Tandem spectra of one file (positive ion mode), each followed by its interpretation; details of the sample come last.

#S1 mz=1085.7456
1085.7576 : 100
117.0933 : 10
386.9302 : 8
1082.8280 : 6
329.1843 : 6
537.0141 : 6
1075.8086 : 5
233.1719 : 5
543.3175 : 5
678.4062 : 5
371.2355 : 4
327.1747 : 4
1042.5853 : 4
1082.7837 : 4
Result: Ion formula probably C54H110NaO19+. Another ion of the same compound would help confirm this. Retention time: 417 s.

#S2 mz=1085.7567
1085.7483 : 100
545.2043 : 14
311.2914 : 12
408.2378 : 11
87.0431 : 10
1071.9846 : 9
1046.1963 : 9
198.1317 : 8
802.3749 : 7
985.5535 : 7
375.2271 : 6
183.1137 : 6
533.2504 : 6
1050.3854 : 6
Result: Ion formula probably C54H110NaO19+. Another ion of the same compound would help confirm this. Retention time: 418 s.

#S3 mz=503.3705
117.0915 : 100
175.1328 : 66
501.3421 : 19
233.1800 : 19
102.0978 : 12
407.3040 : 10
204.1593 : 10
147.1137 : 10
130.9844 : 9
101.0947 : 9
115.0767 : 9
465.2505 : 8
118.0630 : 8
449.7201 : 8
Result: Ion formula probably C31H51O5+. A better scan would help confirm this. Retention time: 405 s.
Peaks:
117.0915 C6H13O2+
175.1328 C9H19O3+

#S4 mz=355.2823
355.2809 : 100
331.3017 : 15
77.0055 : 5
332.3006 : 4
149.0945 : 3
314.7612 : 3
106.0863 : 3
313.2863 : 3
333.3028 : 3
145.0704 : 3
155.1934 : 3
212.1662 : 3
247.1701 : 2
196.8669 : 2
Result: Ion formula probably C21H39O4+. A better scan would help confirm this. Retention time: 403 s.

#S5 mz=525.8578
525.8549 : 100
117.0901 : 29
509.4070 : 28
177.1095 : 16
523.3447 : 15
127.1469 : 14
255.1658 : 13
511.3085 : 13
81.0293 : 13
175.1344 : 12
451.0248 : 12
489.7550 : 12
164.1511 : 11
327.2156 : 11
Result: By mass alone: 127.1469 C9H19+. Retention time: 404 s.

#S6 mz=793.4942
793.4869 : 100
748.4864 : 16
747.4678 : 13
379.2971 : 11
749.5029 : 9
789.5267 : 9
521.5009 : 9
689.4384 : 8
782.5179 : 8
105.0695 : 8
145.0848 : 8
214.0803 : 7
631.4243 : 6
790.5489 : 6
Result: Ion formula probably C38H74NaO15+. Another ion of the same compound would help confirm this. Retention time: 399 s.

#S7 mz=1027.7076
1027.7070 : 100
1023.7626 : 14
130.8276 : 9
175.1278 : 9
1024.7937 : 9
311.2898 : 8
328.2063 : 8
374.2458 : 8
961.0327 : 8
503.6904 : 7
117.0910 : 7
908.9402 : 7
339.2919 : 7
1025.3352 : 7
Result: Ion formula probably C51H104NaO18+. Another ion of the same compound would help confirm this. Retention time: 404 s.

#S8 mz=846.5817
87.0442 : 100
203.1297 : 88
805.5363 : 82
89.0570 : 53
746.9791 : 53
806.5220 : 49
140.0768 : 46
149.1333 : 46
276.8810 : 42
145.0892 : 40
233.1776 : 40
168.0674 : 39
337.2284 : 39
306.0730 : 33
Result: Ion formula probably C42H85O16+. What was isolated is the M+1 isotope of that ion. Retention time: 412 s.

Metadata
MS platform: maXis
Study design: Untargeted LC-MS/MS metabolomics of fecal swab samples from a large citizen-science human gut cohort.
This injection: run type: blank
Title: AmericanGut3K dataset
